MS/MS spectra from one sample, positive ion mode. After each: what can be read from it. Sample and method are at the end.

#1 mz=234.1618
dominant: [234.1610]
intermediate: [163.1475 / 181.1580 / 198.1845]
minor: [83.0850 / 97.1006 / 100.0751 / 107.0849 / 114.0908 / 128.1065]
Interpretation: Ion formula probably C12H25ClNO+. Retention time: 521 s.
Peaks: m/z 83.0850 C6H11+ loss of C6H14ClNO; m/z 97.1006 C7H13+ loss of C5H12ClNO; m/z 100.0751 C5H10NO+ loss of C7H15Cl; m/z 107.0849 C8H11+ loss of C4H14ClNO; m/z 114.0908 C6H12NO+ loss of C6H13Cl; m/z 128.1065 C7H14NO+ loss of C5H11Cl; m/z 198.1845 C12H24NO+ loss of HCl; m/z 234.1610 precursor

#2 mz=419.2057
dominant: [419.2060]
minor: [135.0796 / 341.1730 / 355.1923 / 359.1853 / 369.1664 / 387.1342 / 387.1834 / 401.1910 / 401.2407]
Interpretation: The ion is C23H31O7+. Retention time: 450 s.
Peaks: m/z 135.0796 C9H11O+; m/z 341.1730 C21H25O4+ loss of C2H6O3; m/z 419.2060 precursor

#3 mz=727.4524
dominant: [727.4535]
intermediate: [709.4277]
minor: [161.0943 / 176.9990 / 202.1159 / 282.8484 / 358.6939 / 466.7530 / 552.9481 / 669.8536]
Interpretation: Ion formula probably C41H63N2O9+. This scan alone may not settle the call. Retention time: 441 s.

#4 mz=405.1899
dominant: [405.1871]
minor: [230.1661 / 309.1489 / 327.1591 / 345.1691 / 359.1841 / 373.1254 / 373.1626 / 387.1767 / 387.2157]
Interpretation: The ion is C22H29O7+. Retention time: 422 s.

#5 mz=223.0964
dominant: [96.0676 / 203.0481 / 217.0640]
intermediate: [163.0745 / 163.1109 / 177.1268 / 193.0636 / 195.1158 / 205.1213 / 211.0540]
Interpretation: The ion is C12H15O4+. This scan alone may not settle the call. Retention time: 467 s.

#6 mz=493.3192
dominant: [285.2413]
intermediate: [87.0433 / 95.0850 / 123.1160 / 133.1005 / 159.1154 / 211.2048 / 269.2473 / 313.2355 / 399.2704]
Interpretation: Ranked ion formulas (unconfirmed): C25H49O7S+ (76% of fragment height). Fragments with one fitting formula: 133.1005 C10H13+, 123.1160 C9H15+, 95.0850 C7H11+, 87.0433 C4H7O2+. Retention time: 538 s.

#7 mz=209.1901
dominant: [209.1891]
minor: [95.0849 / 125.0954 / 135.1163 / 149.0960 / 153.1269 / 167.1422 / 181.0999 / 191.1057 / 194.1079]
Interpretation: The ion is C14H25O+. Retention time: 572 s.

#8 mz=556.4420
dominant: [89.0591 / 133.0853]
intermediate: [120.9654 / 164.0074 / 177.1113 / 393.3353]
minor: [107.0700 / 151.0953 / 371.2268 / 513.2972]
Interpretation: [M+NH4]+ of C28H58O9; probably Octaethylene glycol monododecyl ether, CCCCCCCCCCCCOCCOCCOCCOCCOCCOCCOCCOCCO or a near isomer. Likely class: Organooxygen compounds. Retention time: 602 s.
Peaks: m/z 89.0591 C4H9O2+; m/z 107.0700 C4H11O3+; m/z 133.0853 C6H13O3+; m/z 151.0953 C6H15O4+; m/z 177.1113 C8H17O4+; m/z 371.2268 C16H35O9+ loss of C12H27N; m/z 393.3353 C25H45O3+ loss of C3H17NO6
Candidates for C28H58O9 [M+NH4]+, with the chance of each: Octaethylene glycol monododecyl ether, CCCCCCCCCCCCOCCOCCOCCOCCOCCOCCOCCOCCO: 71%; other: 29%

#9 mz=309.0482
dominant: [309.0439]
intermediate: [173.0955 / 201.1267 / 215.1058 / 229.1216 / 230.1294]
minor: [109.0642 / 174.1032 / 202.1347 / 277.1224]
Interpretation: No confident match or formula. Retention time: 505 s.

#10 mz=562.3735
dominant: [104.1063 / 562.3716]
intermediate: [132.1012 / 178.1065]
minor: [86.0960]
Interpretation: Tentatively LDGCC 22:6, CCC=CCC=CCC=CCC=CCC=CCC=CCCC(=O)OCC(O)COC(OCC[N+](C)(C)C)C(=O)[O-] or a related isomer (C32H51NO7, [M+H]+). Retention time: 532 s.
Peaks: m/z 104.1063 C5H14NO+; m/z 132.1012 C6H14NO2+; m/z 178.1065 C7H16NO4+; m/z 562.3716 precursor
Candidates for C32H51NO7 [M+H]+, with the chance of each: LDGCC 22:6, CCC=CCC=CCC=CCC=CCC=CCC=CCCC(=O)OCC(O)COC(OCC[N+](C)(C)C)C(=O)[O-]: 66%; CCC=CCC=CCC=CCC=CCC=CCC=CCCC(=O)OC(CO)COC(OCC[N+](C)(C)C)C(=O)[O-] (in silico): 3%; other: 31%

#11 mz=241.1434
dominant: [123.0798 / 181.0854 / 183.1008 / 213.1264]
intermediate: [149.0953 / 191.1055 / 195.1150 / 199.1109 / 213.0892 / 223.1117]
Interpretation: C13H21O4+; most likely C13H20O4 as [M+H]+. No structure assigned. Retention time: 415 s.
Peaks: m/z 123.0798 C8H11O+ loss of C5H10O3; m/z 149.0953 C10H13O+ loss of C3H8O3; m/z 181.0854 C10H13O3+ loss of C3H8O; m/z 183.1008 C10H15O3+ loss of C3H6O; m/z 191.1055 C12H15O2+ loss of CH6O2

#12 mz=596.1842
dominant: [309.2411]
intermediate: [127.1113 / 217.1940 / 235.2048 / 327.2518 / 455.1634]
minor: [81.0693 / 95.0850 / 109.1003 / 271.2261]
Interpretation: Precursor loses C2H8NO4P to 455.1634. Fragments with one fitting formula: 127.1113 C8H15O+, 109.1003 C8H13+, 95.0850 C7H11+, 81.0693 C6H9+. Retention time: 477 s.

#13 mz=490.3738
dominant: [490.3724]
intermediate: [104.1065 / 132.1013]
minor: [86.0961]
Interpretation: [M+H]+ of C26H51NO7; probably LDGCC 16:0, CCCCCCCCCCCCCCCC(=O)OCC(O)COC(OCC[N+](C)(C)C)C(=O)[O-] or a near isomer. Retention time: 553 s.
Peaks: m/z 104.1065 C5H14NO+; m/z 132.1013 C6H14NO2+; m/z 490.3724 precursor
Candidates for C26H51NO7 [M+H]+, with the chance of each: LDGCC 16:0, CCCCCCCCCCCCCCCC(=O)OCC(O)COC(OCC[N+](C)(C)C)C(=O)[O-]: 84%; other: 16%

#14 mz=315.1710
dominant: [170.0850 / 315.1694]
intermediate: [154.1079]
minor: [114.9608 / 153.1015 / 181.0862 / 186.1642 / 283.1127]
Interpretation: Fragments with one fitting formula: 154.1079 C6H12N5+, 153.1015 C8H13N2O+. Retention time: 560 s.

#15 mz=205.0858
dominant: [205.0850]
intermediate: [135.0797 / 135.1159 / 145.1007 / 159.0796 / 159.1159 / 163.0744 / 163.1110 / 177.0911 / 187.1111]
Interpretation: The ion is C12H13O3+. Retention time: 584 s.

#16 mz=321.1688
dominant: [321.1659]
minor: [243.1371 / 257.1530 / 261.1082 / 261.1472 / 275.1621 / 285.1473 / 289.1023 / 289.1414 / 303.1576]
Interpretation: Ranked ion formulas (unconfirmed): C18H25O5+ (60% of fragment height). If right, neutral C18H24O5, [M+H]+. If C18H25O5+: assigned ions: 303.1576 C18H23O4+, 289.1414 C17H21O4+, 285.1473 C18H21O3+, 275.1621 C17H23O3+, 261.1472 C16H21O3+, 257.1530 C17H21O2+, 243.1371 C16H19O2+. Precursor loses H2O to 303.1576, CH2O2 to 275.1621, C2H4O2 to 261.1472, CH2O2 + H2O to 257.1530. Retention time: 413 s.

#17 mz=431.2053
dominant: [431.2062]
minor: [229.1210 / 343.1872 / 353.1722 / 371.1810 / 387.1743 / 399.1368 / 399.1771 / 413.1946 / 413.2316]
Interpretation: Ion formula probably C24H31O7+. Retention time: 444 s.
Peaks: m/z 229.1210 C15H17O2+; m/z 353.1722 C22H25O4+ loss of C2H6O3; m/z 399.1771 C23H27O6+ loss of CH4O; m/z 413.1946 C24H29O6+ loss of H2O; m/z 431.2062 precursor

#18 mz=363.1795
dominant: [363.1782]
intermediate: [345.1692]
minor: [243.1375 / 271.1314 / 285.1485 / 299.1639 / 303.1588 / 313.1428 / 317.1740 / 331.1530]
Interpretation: C20H27O6+; most likely C20H26O6 as [M+H]+. No structure assigned. Retention time: 438 s.
Peaks: m/z 243.1375 C16H19O2+ loss of C4H8O4; m/z 271.1314 C17H19O3+ loss of C3H8O3; m/z 313.1428 C19H21O4+ loss of CH6O2; m/z 317.1740 C19H25O4+ loss of CH2O2; m/z 331.1530 C19H23O5+ loss of CH4O; m/z 363.1782 precursor

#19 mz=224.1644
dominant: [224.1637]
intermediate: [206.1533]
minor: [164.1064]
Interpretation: C13H22NO2+; most likely C13H21NO2 as [M+H]+. No structure assigned. Retention time: 424 s.
Peaks: m/z 164.1064 C10H14NO+ loss of C3H8O; m/z 206.1533 C13H20NO+ loss of H2O; m/z 224.1637 precursor

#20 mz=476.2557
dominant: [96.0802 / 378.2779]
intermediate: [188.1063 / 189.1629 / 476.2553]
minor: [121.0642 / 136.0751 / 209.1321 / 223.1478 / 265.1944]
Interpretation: Ranked ion formulas (unconfirmed): C26H39NO5P+ (97% of fragment height). Precursor loses H3PO4 to 378.2779. Fragments with one fitting formula: 136.0751 C8H10NO+, 121.0642 C8H9O+, 96.0802 C6H10N+. Retention time: 507 s.

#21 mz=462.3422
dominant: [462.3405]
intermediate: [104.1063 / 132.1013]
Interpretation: Tentatively LDGCC 14:0, CCCCCCCCCCCCCC(=O)OCC(O)COC(OCC[N+](C)(C)C)C(=O)[O-] or a related isomer (C24H47NO7, [M+H]+). Retention time: 519 s.
Peaks: m/z 104.1063 C5H14NO+; m/z 132.1013 C6H14NO2+; m/z 462.3405 precursor
Candidates for C24H47NO7 [M+H]+, with the chance of each: LDGCC 14:0, CCCCCCCCCCCCCC(=O)OCC(O)COC(OCC[N+](C)(C)C)C(=O)[O-]: 63%; other: 37%

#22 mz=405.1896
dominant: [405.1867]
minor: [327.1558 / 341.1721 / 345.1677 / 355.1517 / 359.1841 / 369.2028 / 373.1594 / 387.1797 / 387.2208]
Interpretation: Ion formula probably C22H29O7+. Retention time: 439 s.
Peaks: m/z 341.1721 C21H25O4+ loss of CH2O2 + H2O; m/z 345.1677 C20H25O5+ loss of C2H4O2; m/z 355.1517 C21H23O5+ loss of CH6O2; m/z 359.1841 C21H27O5+ loss of CH2O2; m/z 405.1867 precursor

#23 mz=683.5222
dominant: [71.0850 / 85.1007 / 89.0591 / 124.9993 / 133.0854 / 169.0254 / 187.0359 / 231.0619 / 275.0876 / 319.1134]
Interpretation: Ranked ion formulas (unconfirmed): C36H76O9P+ (98% of fragment height). Fragments with one fitting formula: 133.0854 C6H13O3+, 89.0591 C4H9O2+, 85.1007 C6H13+, 71.0850 C5H11+. Commonly read as 133.0854 (polyethylene glycol unit), 89.0591 (polyethylene glycol unit), though other structures fit. Retention time: 652 s.

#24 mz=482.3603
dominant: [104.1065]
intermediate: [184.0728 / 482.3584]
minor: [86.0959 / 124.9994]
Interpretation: Probably LPC O-16:0, C24H52NO6P, as [M+H]+. Retention time: 570 s.
Peaks: m/z 86.0959 C5H12N+; m/z 104.1065 C5H14NO+; m/z 184.0728 C5H15NO4P+; m/z 482.3584 precursor

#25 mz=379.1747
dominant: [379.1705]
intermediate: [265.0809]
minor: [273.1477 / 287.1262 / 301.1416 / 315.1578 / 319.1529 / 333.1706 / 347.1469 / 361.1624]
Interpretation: Precursor loses H2O to 361.1624, CH4O to 347.1469, C2H4O2 to 319.1529, CH2O2 + H2O to 315.1578. Retention time: 403 s.

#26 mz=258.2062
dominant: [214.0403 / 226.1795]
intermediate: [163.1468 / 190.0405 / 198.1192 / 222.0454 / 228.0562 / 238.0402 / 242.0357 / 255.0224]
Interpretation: The ion is C14H28NO3+. This scan alone may not settle the call. Retention time: 478 s.

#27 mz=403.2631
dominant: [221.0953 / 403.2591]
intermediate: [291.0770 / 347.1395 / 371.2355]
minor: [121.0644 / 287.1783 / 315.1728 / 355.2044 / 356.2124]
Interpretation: Ion formula probably C28H35O2+. Retention time: 650 s.
Peaks: m/z 121.0644 C8H9O+; m/z 221.0953 C16H13O+ loss of C12H22O; m/z 287.1783 C22H23+ loss of C6H12O2; m/z 315.1728 C23H23O+ loss of C5H12O; m/z 355.2044 C26H27O+ loss of C2H8O; m/z 371.2355 C27H31O+ loss of CH4O; m/z 403.2591 precursor

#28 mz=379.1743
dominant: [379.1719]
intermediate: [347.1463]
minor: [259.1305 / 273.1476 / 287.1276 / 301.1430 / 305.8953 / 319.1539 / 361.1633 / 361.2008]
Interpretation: C20H27O7+; most likely C20H26O7 as [M+H]+. No structure assigned. Retention time: 427 s.
Peaks: m/z 273.1476 C17H21O3+ loss of C3H6O4; m/z 347.1463 C19H23O6+ loss of CH4O; m/z 361.1633 C20H25O6+ loss of H2O; m/z 379.1719 precursor
Candidates for C20H26O7 [M+H]+, with the chance of each: COC(=O)CC1OC(=O)C=C2C3(C)CCCC(C)(C(C)=O)C3C(O)C3OC213: 7%; C=C(C)C1(O)OC2CC3(C)OC(=CC3=O)C(C)C(OC)C3OC(=O)C1(C)C23: 4%; other: 89%

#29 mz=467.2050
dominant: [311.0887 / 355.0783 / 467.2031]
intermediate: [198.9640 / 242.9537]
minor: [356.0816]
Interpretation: Ranked ion formulas (unconfirmed): C19H35N2O9S+ (80% of fragment height). If C19H35N2O9S+: fragments: 355.0783 C11H19N2O9S+, 311.0887 C10H19N2O7S+, 242.9537 C3H3N2O9S+, 198.9640 C2H3N2O7S+. Retention time: 637 s.

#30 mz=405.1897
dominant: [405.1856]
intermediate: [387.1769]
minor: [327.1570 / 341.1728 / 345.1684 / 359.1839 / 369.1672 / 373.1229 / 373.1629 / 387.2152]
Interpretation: Precursor loses H2O to 387.1769, CH4O to 373.1629, CH2O2 to 359.1839, C2H4O2 to 345.1684. Retention time: 404 s.

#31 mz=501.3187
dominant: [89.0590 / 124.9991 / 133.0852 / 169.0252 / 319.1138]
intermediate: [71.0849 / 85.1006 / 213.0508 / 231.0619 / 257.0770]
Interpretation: Tentatively CCCCCCCCCCCCCOCCOCCOCCOCCOCCOP(=O)(O)O or a related isomer (C23H49O9P, [M+H]+). Likely class: Organic phosphoric acids and derivatives. Retention time: 590 s.
Peaks: m/z 71.0849 C5H11+; m/z 85.1006 C6H13+; m/z 89.0590 C4H9O2+; m/z 124.9991 C2H6O4P+; m/z 133.0852 C6H13O3+; m/z 169.0252 C4H10O5P+; m/z 213.0508 C6H14O6P+; m/z 231.0619 C6H16O7P+; m/z 257.0770 C8H18O7P+; m/z 319.1138 C10H24O9P+ loss of C13H26
Candidates for C23H49O9P [M+H]+, with the chance of each: CCCCCCCCCCCCCOCCOCCOCCOCCOCCOP(=O)(O)O: 21%; other: 79%

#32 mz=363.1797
dominant: [363.1760]
intermediate: [285.1469 / 345.1673]
minor: [299.1622 / 303.1192 / 303.1576 / 313.1406 / 317.1739 / 327.1568 / 331.1520]
Interpretation: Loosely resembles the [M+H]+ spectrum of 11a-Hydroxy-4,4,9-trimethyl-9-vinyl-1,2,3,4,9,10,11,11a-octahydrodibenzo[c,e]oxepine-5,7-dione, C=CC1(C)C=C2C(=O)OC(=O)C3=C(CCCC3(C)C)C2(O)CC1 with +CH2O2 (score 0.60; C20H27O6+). Precursor loses H2O to 345.1673, CH4O to 331.1520, CH2O2 to 317.1739, CH2O2 + H2O to 299.1622. Retention time: 401 s.

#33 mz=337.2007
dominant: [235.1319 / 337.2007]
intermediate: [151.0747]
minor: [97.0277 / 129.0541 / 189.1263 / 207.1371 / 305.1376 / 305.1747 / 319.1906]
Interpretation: C19H29O5+; most likely C19H28O5 as [M+H]+. No structure assigned. Retention time: 415 s.
Peaks: m/z 97.0277 C5H5O2+; m/z 129.0541 C6H9O3+; m/z 151.0747 C9H11O2+ loss of C10H18O3; m/z 189.1263 C13H17O+ loss of C6H12O4; m/z 207.1371 C13H19O2+ loss of C6H10O3; m/z 235.1319 C14H19O3+ loss of C5H10O2; m/z 337.2007 precursor

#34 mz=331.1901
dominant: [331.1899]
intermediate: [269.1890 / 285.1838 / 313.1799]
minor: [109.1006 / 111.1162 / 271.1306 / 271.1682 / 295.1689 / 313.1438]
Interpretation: The ion is C20H27O4+. Retention time: 464 s.
Peaks: m/z 109.1006 C8H13+; m/z 111.1162 C8H15+; m/z 269.1890 C19H25O+ loss of CH2O3; m/z 271.1306 C17H19O3+ loss of C3H8O; m/z 271.1682 C18H23O2+ loss of C2H4O2; m/z 285.1838 C19H25O2+ loss of CH2O2; m/z 295.1689 C20H23O2+ loss of 2 H2O; m/z 331.1899 precursor

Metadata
Source given for the study: environmental samples
MS platform: LTQ Orbitrap Elite
Study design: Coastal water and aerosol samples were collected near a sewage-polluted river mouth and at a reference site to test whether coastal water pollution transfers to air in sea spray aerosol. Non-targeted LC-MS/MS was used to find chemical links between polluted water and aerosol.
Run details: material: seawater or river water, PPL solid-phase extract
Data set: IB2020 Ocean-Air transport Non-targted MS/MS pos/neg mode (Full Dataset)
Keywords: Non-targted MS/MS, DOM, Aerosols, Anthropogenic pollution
